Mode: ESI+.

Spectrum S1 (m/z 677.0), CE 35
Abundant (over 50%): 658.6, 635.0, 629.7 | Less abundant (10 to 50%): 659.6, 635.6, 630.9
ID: Reads as inorganic or metal-containing ion. Estimated probability 0.65. RT 20.2 min.

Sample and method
Acquired on: LTQ-FT (Thermo Fisher Scientific)
Sample: a blank or control run
Data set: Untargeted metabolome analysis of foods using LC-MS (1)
